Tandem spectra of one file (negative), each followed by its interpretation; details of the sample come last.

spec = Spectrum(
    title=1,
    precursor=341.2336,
    ms2=[(69.0346,4,"C4H5O-"),(84.0217,4),(97.0660,14,"C6H9O-"),(171.1028,11,"C9H15O3-"),(193.1234,19,"C12H17O2-"),(211.1339,4,"C12H19O3-"),(225.1497,26,"C13H21O3-"),(226.1533,2),(243.1601,12,"C13H23O4-"),(341.2334,100,"precursor")]
)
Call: Tentatively the lipid FA 18:2;O3 methyl ester (C19H34O5, [M-H]-). Estimated probability 0.57. Collision energy 27.5.

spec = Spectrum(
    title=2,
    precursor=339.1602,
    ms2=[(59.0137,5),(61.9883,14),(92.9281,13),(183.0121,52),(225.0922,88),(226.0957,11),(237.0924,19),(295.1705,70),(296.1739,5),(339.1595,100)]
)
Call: Neutral losses: CO2 to 295.1705. Low-mass fragments fit 59.0137 C2H3O2-. Formula: undetermined. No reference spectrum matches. Collision energy 27.5.

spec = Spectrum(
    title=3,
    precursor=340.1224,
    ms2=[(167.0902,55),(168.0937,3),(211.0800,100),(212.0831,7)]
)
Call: Neutral losses: C5H7NO3 to 211.0800. Formula candidates: C16H22NO5S- (score 0.39, explains 78%). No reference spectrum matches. Collision energy 27.5.

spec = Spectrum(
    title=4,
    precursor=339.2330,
    ms2=[(163.1130,100,"C11H15O-"),(164.1161,6),(339.2330,89,"precursor")]
)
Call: [M-H]- of C23H32O2; best candidate, uncertain: 2,2`-Methylenebis(6-tert-butyl-p-cresol), Cc1cc(Cc2cc(C)cc(C(C)(C)C)c2O)c(O)c(C(C)(C)C)c1. Likely class: Benzene and substituted derivatives. Estimated probability 0.54. Collision energy 27.5.
Chance of each structure for C23H32O2 [M-H]-: 2,2`-Methylenebis(6-tert-butyl-p-cresol), Cc1cc(Cc2cc(C)cc(C(C)(C)C)c2O)c(O)c(C(C)(C)C)c1 54%; none of these 46%

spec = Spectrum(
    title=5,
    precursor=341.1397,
    ms2=[(67.0190,25,"C4H3O-"),(213.0954,12),(239.0356,10),(239.1079,100,"C16H15O2-"),(283.0250,23),(297.1497,16,"C19H21O3-"),(298.0482,14),(311.0197,18),(326.0433,61),(341.1389,55,"precursor")]
)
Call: Ion C20H21O5-, likely [M-H]- of C20H22O5; structure open. Estimated probability 0.80. Collision energy 27.5.

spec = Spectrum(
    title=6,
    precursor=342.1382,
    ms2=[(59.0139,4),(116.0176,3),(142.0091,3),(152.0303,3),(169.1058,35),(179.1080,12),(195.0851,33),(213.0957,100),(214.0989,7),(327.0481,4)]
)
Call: Neutral losses: C5H7NO3 to 213.0957. Formula candidates: C16H24NO5S- (score 0.88, explains 70%). If right, neutral C16H25NO5S, [M-H]-. Under C16H24NO5S-: assigned ions: 213.0957 C11H17O2S-, 195.0851 C11H15OS-, 179.1080 C11H15O2-, 169.1058 C10H17S-. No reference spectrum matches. Collision energy 27.5.

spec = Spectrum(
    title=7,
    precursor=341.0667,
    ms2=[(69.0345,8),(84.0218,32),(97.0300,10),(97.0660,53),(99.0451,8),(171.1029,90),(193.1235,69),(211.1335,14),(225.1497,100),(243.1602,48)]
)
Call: Low-mass fragments fit 171.1029 C9H15O3-, 99.0451 C5H7O2-, 97.0660 C6H9O-, 97.0300 C5H5O2-, 69.0345 C4H5O-. Formula: undetermined. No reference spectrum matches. Collision energy 27.5.

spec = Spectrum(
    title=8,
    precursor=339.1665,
    ms2=[(59.0139,100,"C2H3O2-"),(71.0139,9,"C3H3O2-"),(85.0297,4,"C4H5O2-"),(89.0246,5,"C3H5O3-"),(101.0247,9,"C4H5O3-"),(113.0246,4,"C5H5O3-"),(161.0456,6,"C6H9O5-"),(166.0512,4),(177.0193,54,"C9H5O4-"),(279.1452,7,"C12H23O7-")]
)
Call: Ion C14H27O9-, likely [M+CH3COO]- of C12H24O7; structure open. Estimated probability 0.90. Collision energy 27.5.

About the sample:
Species named by the depositors: Amorpha fruticosa
MS platform: Q Exactive
Study: Reference metabolome of Amorpha fruticosa, several tissues, redundant spectra removed
